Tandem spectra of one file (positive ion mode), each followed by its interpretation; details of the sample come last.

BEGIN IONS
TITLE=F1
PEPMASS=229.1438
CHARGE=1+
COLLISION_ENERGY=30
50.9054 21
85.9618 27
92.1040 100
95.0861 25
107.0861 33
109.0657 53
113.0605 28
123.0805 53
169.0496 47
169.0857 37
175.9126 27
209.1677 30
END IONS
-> Ion formula C12H21O4+; adduct and structure open. A better scan would help confirm this. Some main peaks are unassigned, so the spectrum may be mixed. The spectrum may be mixed. Retention time: 261 s.

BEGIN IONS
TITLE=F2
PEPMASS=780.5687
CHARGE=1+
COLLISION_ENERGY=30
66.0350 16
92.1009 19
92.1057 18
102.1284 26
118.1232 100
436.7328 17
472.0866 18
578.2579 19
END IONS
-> Low-mass fragments fit 118.1232 C6H16NO+, 102.1284 C6H16N+. No formula scored well. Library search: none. Retention time: 265 s.

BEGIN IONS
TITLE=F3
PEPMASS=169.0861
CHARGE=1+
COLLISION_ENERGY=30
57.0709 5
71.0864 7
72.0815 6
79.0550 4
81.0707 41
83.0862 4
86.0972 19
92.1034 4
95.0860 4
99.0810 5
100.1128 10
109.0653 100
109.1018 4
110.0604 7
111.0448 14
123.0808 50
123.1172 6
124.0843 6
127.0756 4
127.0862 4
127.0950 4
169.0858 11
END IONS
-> Losses from the precursor: CH2O2 to 123.0808, C2H4O2 to 109.0653. Low-mass fragments fit 111.0448 C6H7O2+, 110.0604 C6H8NO+, 109.0653 C7H9O+, 81.0707 C6H9+, 71.0864 C5H11+. No formula scored well. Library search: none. The spectrum may be mixed. Retention time: 266 s.

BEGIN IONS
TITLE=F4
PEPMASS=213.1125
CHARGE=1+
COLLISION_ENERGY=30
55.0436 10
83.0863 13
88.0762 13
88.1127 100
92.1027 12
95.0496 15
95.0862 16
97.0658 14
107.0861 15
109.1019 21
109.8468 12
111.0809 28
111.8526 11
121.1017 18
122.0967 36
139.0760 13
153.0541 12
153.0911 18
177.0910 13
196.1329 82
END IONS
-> Tentative composition C11H17O4+. The call may need more than this one scan. Some main peaks are unassigned, so the spectrum may be mixed. The spectrum may be mixed. Retention time: 250 s.

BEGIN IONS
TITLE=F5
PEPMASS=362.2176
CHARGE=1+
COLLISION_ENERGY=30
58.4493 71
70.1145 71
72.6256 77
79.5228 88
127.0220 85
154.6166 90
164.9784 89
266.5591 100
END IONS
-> Tentative composition C17H32NO7+. A better scan would help confirm this. Some main peaks are unassigned, so the spectrum may be mixed. Retention time: 263 s.

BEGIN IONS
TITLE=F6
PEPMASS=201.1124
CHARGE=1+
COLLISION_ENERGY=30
51.0819 20
53.0609 19
55.0551 24 C4H7+
55.9192 26
92.1027 100
95.0864 40 C7H11+
95.0932 22
97.0654 53 C6H9O+
109.1018 34 C8H13+ (C2H4O4 lost)
113.0599 43 C6H9O2+ (C4H8O2 lost)
119.0859 36 C9H11+ (CH6O4 lost)
124.0841 37
END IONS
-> Tentative composition C10H17O4+. The spectrum may be mixed. Retention time: 257 s.
Possible structures for C10H16O4 [M+H]+ (probability): CC12CCC3(C)C(C)(OOC3(C)O1)O2, p=8%; CC1C(=O)OC2C1CCC(C)(O)C2O, p=7%; not listed, p=85%

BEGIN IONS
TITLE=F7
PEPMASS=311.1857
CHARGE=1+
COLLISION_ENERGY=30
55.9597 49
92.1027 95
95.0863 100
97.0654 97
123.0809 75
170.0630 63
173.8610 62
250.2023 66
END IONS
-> Tentative composition C17H27O5+. A better scan would help confirm this. Some main peaks are unassigned, so the spectrum may be mixed. The spectrum may be mixed. Retention time: 266 s.

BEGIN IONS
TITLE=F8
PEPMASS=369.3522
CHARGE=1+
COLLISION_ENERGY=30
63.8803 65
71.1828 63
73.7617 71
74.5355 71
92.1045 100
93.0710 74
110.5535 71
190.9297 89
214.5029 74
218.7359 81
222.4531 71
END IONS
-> Tentative composition C27H45+. A better scan would help confirm this. Some main peaks are unassigned, so the spectrum may be mixed. The spectrum may be mixed. Retention time: 256 s.

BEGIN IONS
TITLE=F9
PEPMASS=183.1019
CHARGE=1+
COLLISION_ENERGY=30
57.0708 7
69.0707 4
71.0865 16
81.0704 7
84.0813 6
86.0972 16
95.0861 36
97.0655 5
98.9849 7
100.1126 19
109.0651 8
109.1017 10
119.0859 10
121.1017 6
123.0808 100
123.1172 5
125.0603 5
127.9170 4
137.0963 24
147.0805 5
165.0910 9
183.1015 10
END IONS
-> Losses from the precursor: C2H4O2 to 123.0808. Low-mass fragments fit 123.1172 C9H15+, 121.1017 C9H13+, 119.0859 C9H11+, 109.1017 C8H13+, 109.0651 C7H9O+, 97.0655 C6H9O+, 95.0861 C7H11+, 81.0704 C6H9+, 71.0865 C5H11+, 57.0708 C4H9+. No formula scored well. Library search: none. The spectrum may be mixed. Retention time: 267 s.

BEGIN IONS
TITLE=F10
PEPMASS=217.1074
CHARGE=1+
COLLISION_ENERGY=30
111.0446 91 C6H7O2+
114.0914 62
122.8303 28
122.8394 27
131.0266 30
155.0704 100 C8H11O3+ (C2H6O2 lost)
173.0810 88 C8H13O4+ (C2H4O lost)
217.1068 95 C10H17O5+ (precursor)
END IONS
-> Tentative composition C10H17O5+. The call may need more than this one scan. Retention time: 260 s.
Possible structures (probability): bis(2-hydroxyethyl) hexanedioate, O=C(CCCCC(=O)OCCO)OCCO as [M+H-H2O]+, p=10%; Lactone G (AA-DEG), O=C1CCCCC(=O)OCCOCCO1 as [M+H]+, p=10%; 6-[2-(2-hydroxyethoxy)ethoxy]-6-oxohexanoic acid, O=C(O)CCCCC(=O)OCCOCCO as [M+H-H2O]+, p=7%; not listed, p=73%

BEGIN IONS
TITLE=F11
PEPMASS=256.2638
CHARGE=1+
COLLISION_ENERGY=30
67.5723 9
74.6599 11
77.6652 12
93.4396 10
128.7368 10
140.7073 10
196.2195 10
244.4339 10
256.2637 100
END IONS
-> Ion formula C16H34NO+; adduct and structure open. A better scan would help confirm this. Retention time: 251 s.

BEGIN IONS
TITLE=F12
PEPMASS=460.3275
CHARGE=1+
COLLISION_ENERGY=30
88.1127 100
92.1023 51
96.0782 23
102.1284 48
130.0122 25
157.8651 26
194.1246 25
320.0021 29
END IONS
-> Low-mass fragments fit 102.1284 C6H16N+, 88.1127 C5H14N+. No formula scored well. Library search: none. The spectrum may be mixed. Retention time: 254 s.

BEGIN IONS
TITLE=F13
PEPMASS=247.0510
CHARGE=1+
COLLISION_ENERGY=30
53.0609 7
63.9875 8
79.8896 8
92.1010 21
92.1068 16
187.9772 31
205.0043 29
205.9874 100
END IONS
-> Likely inorganic or metal-containing ion. The spectrum may be mixed. Retention time: 266 s.

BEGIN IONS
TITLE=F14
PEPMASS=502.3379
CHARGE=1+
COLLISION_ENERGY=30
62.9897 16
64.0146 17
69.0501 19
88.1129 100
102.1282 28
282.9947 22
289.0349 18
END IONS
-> Low-mass fragments fit 102.1282 C6H16N+, 88.1129 C5H14N+. Candidate ion formulas, none certain: C26H48NO8+ 0.34. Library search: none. The spectrum may be mixed. Retention time: 253 s.

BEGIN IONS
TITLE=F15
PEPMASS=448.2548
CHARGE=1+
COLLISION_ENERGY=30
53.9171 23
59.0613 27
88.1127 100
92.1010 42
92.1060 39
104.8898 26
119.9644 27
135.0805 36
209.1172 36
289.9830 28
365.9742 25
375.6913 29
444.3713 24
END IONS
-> Low-mass fragments fit 88.1127 C5H14N+, 59.0613 C2H7N2+. No formula scored well. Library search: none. The spectrum may be mixed. Retention time: 253 s.

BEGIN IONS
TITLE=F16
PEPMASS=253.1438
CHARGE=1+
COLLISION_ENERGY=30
58.9702 47
83.0860 48 C6H11+
92.1041 56
98.9843 40
109.1019 52 C8H13+
113.0604 63 C6H9O2+
115.0760 56 C6H11O2+
121.1017 60 C9H13+
123.0806 100 C8H11O+
123.1173 41 C9H15+
END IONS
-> Tentative composition C14H21O4+. A better scan would help confirm this. The spectrum may be mixed. Retention time: 257 s.

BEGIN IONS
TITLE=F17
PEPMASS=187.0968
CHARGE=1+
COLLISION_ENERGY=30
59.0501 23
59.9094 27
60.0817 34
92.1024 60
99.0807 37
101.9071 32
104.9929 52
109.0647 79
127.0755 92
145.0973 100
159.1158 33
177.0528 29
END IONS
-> Tentative composition C9H15O4+. The spectrum may be mixed. Retention time: 258 s.

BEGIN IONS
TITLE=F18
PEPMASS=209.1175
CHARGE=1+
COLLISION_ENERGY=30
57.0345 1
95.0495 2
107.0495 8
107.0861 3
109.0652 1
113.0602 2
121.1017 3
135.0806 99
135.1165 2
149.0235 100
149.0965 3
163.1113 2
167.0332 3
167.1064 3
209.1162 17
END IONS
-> Ion formula C12H17O3+; adduct and structure open. May be an in-source fragment. Retention time: 265 s.

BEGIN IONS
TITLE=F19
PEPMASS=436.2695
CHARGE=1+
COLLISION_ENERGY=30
88.1127 5
91.0486 4
92.1053 9
117.0545 5 C5H9O3+
132.0888 5
135.0805 31 C9H11O+
209.1174 100 C12H17O3+
349.0049 4
384.8852 4
END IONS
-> [M+NH4]+ of C24H34O6, probably CC(C)OCC(O)COc1ccc(C(C)(C)c2ccc(OCC(O)CO)cc2)cc1. Likely class: Benzene and substituted derivatives. Retention time: 267 s.
Possible structures for C24H34O6 [M+NH4]+ (probability): CC(C)OCC(O)COc1ccc(C(C)(C)c2ccc(OCC(O)CO)cc2)cc1, p=77%; not listed, p=23%

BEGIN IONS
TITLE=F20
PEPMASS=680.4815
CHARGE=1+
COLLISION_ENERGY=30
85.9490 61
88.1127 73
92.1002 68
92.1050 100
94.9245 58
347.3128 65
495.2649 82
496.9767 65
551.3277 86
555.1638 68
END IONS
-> Ion formula C42H67NO4P+; adduct and structure open. Another ion of the same compound would help confirm this. Some main peaks are unassigned, so the spectrum may be mixed. Retention time: 248 s.

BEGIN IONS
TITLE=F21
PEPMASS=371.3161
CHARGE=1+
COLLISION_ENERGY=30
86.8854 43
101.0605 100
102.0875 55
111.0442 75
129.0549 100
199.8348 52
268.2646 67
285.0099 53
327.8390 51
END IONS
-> Ion formula C22H43O4+; adduct and structure open. The spectrum may be mixed. Retention time: 265 s.

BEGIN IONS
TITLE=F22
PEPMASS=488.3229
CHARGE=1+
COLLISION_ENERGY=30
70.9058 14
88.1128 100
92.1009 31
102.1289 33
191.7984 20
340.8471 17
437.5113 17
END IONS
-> Low-mass fragments fit 102.1289 C6H16N+, 88.1128 C5H14N+. No formula scored well. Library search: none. The spectrum may be mixed. Retention time: 248 s.

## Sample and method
Source: Homo sapiens
Instrument: Thermo Q Exactive Orbitrap
Run details: material: melanoma cells; method: positive ion mode, C18 reversed phase; extract: methanol; strain: A375; chromatography: Reversed phase; Phenomenex Kinetex C18 (30 x 2.1mm,1.7 um)
Data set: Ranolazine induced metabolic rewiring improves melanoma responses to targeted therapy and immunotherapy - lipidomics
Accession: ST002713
